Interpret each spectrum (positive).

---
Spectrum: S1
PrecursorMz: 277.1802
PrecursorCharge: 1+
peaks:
  213.164: 49  # C16H21+
  201.046: 54
  163.113: 52
  149.094: 54
  138.064: 52
  137.059: 999  # C8H9O2+
  131.087: 65
  123.116: 53
  121.099: 52
  119.084: 46
  112.074: 54
  111.042: 86
  109.063: 210
  95.084: 58
  91.055: 117  # C7H7+
  82.073: 52
  81.070: 254  # C6H9+
  79.053: 52
  69.069: 54  # C5H9+
  67.054: 69  # C5H7+
  57.069: 54
  55.017: 50  # C3H3O+
ID: Ion formula C17H25O3+; adduct and structure open. This scan alone may not settle the call. (p = 0.93). Observed at 4.6 min.

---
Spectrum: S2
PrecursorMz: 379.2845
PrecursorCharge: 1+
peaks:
  250.187: 160
  249.185: 999  # C16H25O2+
  224.141: 106  # C13H20O3+•
  166.098: 100  # C10H14O2+•
  141.069: 114  # C11H9+
  137.060: 306  # C8H9O2+
  133.100: 119  # C10H13+
  131.086: 106  # C10H11+
  105.068: 185
  98.982: 99
  95.085: 184  # C7H11+
  95.049: 390  # C6H7O+
  91.055: 140  # C7H7+
  87.025: 112
  85.065: 165  # C5H9O+
  83.085: 160  # C6H11+
  83.048: 114
  81.069: 140  # C6H9+
  72.045: 116
  69.069: 679  # C5H9+
  67.053: 100  # C5H7+
  57.070: 502  # C4H9+
ID: Likely formula C23H38O4 ([M+H]+, ion C23H39O4+). (p = 0.83). Observed at 4.6 min.

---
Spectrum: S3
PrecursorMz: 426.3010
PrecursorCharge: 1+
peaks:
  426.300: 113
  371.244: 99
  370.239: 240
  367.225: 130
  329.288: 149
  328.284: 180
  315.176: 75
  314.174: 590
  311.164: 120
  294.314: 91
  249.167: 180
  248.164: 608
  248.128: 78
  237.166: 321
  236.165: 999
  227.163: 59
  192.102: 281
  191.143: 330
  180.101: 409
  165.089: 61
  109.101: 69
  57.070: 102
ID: Precursor loses C4H8 to 370.239. Formula candidates: C27H40NO3+ 0.72. If right, neutral C27H39NO3, [M+H]+. Under C27H40NO3+: fragments: 370.239 C23H32NO3+, 367.225 C24H31O3+, 314.174 C19H24NO3+, 311.164 C20H23O3+, 248.164 C15H22NO2+, 248.128 C14H18NO3+, 236.165 C14H22NO2+, 192.102 C11H14NO2+, 191.143 C13H19O+, 180.101 C10H14NO2+, 109.101 C8H13+, 57.070 C4H9+. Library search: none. Observed at 4.5 min.

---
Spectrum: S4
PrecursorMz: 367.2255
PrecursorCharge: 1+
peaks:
  311.162: 108  # C18H24NaO3+
  190.093: 126
  189.091: 999  # C12H13O2+
  185.042: 134
  161.096: 520  # C11H13O+
  147.074: 117
  146.072: 402  # C10H10O+•
  145.064: 87
  133.102: 325  # C10H13+
  121.064: 82  # C8H9O+
  118.077: 142  # C9H10+•
  117.068: 146
  107.084: 173
  105.069: 370  # C8H9+
  103.052: 88
  93.070: 139  # C7H9+
  79.056: 95
  67.053: 89  # C5H7+
  57.070: 207  # C4H9+
  57.033: 80  # C3H5O+
  55.935: 86
  55.055: 107  # C4H7+
ID: Best ion formula, uncertain: C22H32NaO3+. Another ion of the same compound would help confirm this. (p = 0.55). Observed at 4.6 min.

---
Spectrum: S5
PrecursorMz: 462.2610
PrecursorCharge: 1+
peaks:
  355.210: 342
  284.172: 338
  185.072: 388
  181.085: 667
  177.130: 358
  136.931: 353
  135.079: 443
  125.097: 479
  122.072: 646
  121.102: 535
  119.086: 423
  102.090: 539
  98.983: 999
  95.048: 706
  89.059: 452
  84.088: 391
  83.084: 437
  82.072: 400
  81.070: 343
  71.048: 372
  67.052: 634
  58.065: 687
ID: Low-mass fragments fit 121.102 C9H13+, 119.086 C9H11+, 81.070 C6H9+, 58.065 C3H8N+. Formula: undetermined. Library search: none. Observed at 4.6 min.

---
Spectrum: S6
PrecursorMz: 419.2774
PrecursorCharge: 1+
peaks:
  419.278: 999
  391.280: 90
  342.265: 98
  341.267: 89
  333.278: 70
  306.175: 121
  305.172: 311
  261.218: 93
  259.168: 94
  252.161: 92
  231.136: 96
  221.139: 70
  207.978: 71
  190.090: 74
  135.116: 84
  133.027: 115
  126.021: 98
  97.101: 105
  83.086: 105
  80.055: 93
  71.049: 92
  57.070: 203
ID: Precursor loses C3H2O3 to 333.278. Low-mass fragments fit 135.116 C10H15+, 97.101 C7H13+, 83.086 C6H11+, 57.070 C4H9+. Formula: undetermined. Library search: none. Observed at 4.6 min.

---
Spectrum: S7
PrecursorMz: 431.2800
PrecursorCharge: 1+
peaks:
  431.280: 999  # precursor
  414.274: 373
  413.265: 668
  399.255: 382
  387.215: 287  # C23H31O5+
  386.282: 323  # C25H38O3+•
  353.249: 359  # C24H33O2+
  288.194: 297
  287.198: 285
  213.089: 309
  202.166: 310
  201.163: 300  # C15H21+
  183.102: 387  # C10H15O3+
  177.114: 278
  161.132: 428  # C12H17+
  133.086: 405
  126.022: 754
  119.086: 691  # C9H11+
  95.086: 305  # C7H11+
  89.059: 647
  81.068: 277
  69.070: 337  # C5H9+
ID: Best ion formula, uncertain: C26H39O5+. This scan alone may not settle the call. (p = 0.73). Observed at 4.6 min.

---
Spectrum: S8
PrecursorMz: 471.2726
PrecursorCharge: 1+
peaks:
  305.172: 410  # C16H26NaO4+
  277.126: 407
  266.041: 487
  227.083: 346
  222.122: 484
  219.136: 346  # C12H20NaO2+
  185.154: 433  # C11H21O2+
  178.933: 635
  149.059: 511  # C9H9O2+
  148.003: 538
  134.067: 584
  133.085: 622
  109.098: 478
  103.039: 884  # C4H7O3+
  98.083: 392
  89.059: 348
  87.043: 999  # C4H7O2+
  85.100: 396  # C6H13+
  69.070: 854  # C5H9+
  67.053: 330  # C5H7+
  59.049: 430  # C3H7O+
  55.054: 700  # C4H7+
ID: Best ion formula, uncertain: C26H40NaO6+. (p = 0.54). Observed at 4.6 min.

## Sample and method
Organism or sample type: Tunicata
Instrument: 6545 Q-TOF LC/MS
Study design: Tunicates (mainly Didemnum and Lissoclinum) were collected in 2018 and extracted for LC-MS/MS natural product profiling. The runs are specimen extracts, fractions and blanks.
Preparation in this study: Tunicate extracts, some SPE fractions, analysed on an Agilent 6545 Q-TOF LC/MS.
Material: tunicate
Method: Agilent 6545 Q-TOF LC/MS
Data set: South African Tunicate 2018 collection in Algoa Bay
